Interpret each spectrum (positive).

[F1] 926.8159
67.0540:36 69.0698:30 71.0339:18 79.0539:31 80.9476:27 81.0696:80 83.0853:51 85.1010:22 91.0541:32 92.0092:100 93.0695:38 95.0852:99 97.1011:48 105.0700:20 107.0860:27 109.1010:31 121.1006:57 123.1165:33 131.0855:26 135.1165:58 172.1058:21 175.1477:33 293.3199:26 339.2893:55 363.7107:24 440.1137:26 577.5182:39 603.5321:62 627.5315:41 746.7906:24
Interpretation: Ion formula probably C59H108NO6+. tR 25.9 min. Collision energy 30.
Annotated peaks: 627.5315 C41H71O4+ | 603.5321 C39H71O4+ | 577.5182 C37H69O4+ | 339.2893 C21H39O3+ | 293.3199 C21H41+ | 175.1477 C13H19+ | 135.1165 C10H15+ | 131.0855 C10H11+ | 123.1165 C9H15+ | 121.1006 C9H13+ | 109.1010 C8H13+ | 107.0860 C8H11+ | 105.0700 C8H9+ | 97.1011 C7H13+ | 95.0852 C7H11+ | 93.0695 C7H9+ | 91.0541 C7H7+ | 85.1010 C6H13+ | 83.0853 C6H11+ | 81.0696 C6H9+ | 79.0539 C6H7+ | 69.0698 C5H9+ | 67.0540 C5H7+

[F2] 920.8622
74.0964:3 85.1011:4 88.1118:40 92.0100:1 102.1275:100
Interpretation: Ion formula probably C58H114NO6+. tR 25.9 min. Collision energy 30.

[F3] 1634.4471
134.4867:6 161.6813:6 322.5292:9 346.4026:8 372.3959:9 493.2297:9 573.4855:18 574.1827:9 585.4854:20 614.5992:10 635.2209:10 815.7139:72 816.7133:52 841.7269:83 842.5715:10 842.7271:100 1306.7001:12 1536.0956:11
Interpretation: Ion formula probably C104H193O12+. This ion alone may not settle the call. Some main peaks are unassigned, so the spectrum may be mixed. tR 25.9 min. Collision energy 30.

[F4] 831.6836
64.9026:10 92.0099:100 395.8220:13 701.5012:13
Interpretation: Ion formula probably C50H96KO6+. tR 25.9 min. Collision energy 30.

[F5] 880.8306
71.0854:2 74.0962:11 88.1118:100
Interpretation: Ion formula probably C55H110NO6+. tR 25.9 min. Collision energy 30.

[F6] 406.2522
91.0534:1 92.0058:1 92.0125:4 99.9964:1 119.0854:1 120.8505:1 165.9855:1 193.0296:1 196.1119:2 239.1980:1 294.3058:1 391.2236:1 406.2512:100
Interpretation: Ion formula C30H32N+; adduct and structure open. This scan alone may not settle the call. tR 26.0 min. Collision energy 30.

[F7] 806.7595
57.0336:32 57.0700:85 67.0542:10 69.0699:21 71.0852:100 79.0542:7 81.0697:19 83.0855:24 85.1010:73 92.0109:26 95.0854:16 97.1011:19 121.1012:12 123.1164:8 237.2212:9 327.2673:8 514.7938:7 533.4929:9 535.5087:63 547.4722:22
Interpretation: Likely formula C51H96O5 ([M+NH4]+, ion C51H100NO5+). Likely class: Glycerolipids. tR 26.0 min. Collision energy 30.
Annotated peaks: 535.5087 C35H67O3+ | 533.4929 C35H65O3+ | 327.2673 C23H35O+ | 237.2212 C16H29O+ | 123.1164 C9H15+ | 121.1012 C9H13+ | 97.1011 C7H13+ | 95.0854 C7H11+ | 85.1010 C6H13+ | 83.0855 C6H11+ | 81.0697 C6H9+ | 79.0542 C6H7+ | 71.0852 C5H11+ | 69.0699 C5H9+ | 67.0542 C5H7+ | 57.0700 C4H9+ | 57.0336 C3H5O+

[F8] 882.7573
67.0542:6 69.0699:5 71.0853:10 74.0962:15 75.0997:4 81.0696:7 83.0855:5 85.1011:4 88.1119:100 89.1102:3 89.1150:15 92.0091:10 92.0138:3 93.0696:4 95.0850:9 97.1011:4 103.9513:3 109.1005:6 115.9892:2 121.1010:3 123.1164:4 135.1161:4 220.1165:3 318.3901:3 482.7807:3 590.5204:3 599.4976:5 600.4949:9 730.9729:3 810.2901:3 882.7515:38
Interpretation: Ion formula probably C55H102NaO6+. The selected precursor is its M+1 isotope peak. tR 26.0 min. Collision energy 30.

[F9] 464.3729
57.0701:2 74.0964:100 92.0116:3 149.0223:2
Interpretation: Ion formula probably C28H50NO4+. tR 26.0 min. Collision energy 30.
Annotated peaks: 74.0964 C4H12N+

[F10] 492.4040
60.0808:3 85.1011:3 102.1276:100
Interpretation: Ion formula probably C30H54NO4+. tR 26.0 min. Collision energy 30.

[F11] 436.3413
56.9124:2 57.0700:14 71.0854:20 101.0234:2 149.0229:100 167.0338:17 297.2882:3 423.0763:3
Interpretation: Likely formula C26H42O4 ([M+NH4]+, ion C26H46NO4+). Likely class: Benzene and substituted derivatives. tR 26.0 min. Collision energy 30.
Structure candidates for C26H42O4 [M+NH4]+, most likely first: Dinonyl phthalate, CCCCCCCCCOC(=O)c1ccccc1C(=O)OCCCCCCCCC: 0.11 | Octyl decyl phthalate, CCCCCCCCCCOC(=O)c1ccccc1C(=O)OCCCCCCCC: 0.05 | 1-O-heptyl 2-O-undecyl benzene-1,2-dicarboxylate, CCCCCCCCCCCOC(=O)c1ccccc1C(=O)OCCCCCCC: 0.04 | bis(2-ethylheptyl) benzene-1,2-dicarboxylate, CCCCCC(CC)COC(=O)c1ccccc1C(=O)OCC(CC)CCCCC: 0.03 | something else: 0.77
Annotated peaks: 167.0338 C8H7O4+ | 149.0229 C8H5O3+ | 71.0854 C5H11+ | 57.0700 C4H9+

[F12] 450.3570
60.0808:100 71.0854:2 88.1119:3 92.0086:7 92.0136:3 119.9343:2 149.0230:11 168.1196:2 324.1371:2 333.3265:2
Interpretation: Ion formula C27H48NO4+; adduct and structure open. This scan alone may not settle the call. tR 26.0 min. Collision energy 30.
Annotated peaks: 149.0230 C8H5O3+ | 60.0808 C3H10N+

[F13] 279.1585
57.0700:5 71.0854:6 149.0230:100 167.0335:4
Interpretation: [M+H]+ of C16H22O4; best candidate, uncertain: MEHP, CCCCC(CC)COC(=O)c1ccccc1C(=O)O. Likely class: Benzene and substituted derivatives. tR 26.1 min. Collision energy 30.
Structure candidates for C16H22O4 [M+H]+, most likely first: MEHP, CCCCC(CC)COC(=O)c1ccccc1C(=O)O: 0.67 | Octyl hydrogen phthalate, CCCCCCCCOC(=O)c1ccccc1C(=O)O: 0.04 | something else: 0.29
Annotated peaks: 149.0230 C8H5O3+ | 71.0854 C5H11+ | 57.0700 C4H9+

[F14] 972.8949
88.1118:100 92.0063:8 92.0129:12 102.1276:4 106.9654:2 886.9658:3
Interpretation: Ion formula probably C62H118NO6+. tR 26.1 min. Collision energy 30.

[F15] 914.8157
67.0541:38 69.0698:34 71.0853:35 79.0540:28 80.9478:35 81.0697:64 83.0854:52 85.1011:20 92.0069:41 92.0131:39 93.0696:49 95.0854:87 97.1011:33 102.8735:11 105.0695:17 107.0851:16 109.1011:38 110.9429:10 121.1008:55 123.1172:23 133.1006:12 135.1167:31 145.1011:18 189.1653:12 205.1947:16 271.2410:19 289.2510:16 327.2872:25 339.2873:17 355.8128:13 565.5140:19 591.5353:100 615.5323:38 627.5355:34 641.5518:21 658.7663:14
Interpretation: Ion formula C58H108NO6+; adduct and structure open. Likely class: Glycerolipids. tR 26.1 min. Collision energy 30.
Annotated peaks: 615.5323 C40H71O4+ | 289.2510 C20H33O+ | 271.2410 C20H31+ | 205.1947 C15H25+ | 145.1011 C11H13+ | 135.1167 C10H15+ | 133.1006 C10H13+ | 123.1172 C9H15+ | 121.1008 C9H13+ | 109.1011 C8H13+ | 107.0851 C8H11+ | 105.0695 C8H9+ | 97.1011 C7H13+ | 95.0854 C7H11+ | 93.0696 C7H9+ | 85.1011 C6H13+ | 83.0854 C6H11+ | 81.0697 C6H9+ | 79.0540 C6H7+ | 71.0853 C5H11+ | 69.0698 C5H9+ | 67.0541 C5H7+

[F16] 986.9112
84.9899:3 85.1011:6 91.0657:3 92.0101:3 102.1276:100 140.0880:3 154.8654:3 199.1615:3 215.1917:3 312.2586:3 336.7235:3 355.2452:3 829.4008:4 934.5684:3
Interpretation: Ion formula probably C63H120NO6+. This scan alone may not settle the call. tR 26.1 min. Collision energy 30.
Annotated peaks: 85.1011 C6H13+

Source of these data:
Species: Mus musculus
Acquired on: Thermo Q Exactive Orbitrap
Strain: 3T3-L1
Genotype: wild type
Treatment: branched-chain fatty acid mix (iso-FA 16:0, iso-FA 17:0, anteiso-FA 17:0)
Time: 96 h
Dose: 100 uM
Material: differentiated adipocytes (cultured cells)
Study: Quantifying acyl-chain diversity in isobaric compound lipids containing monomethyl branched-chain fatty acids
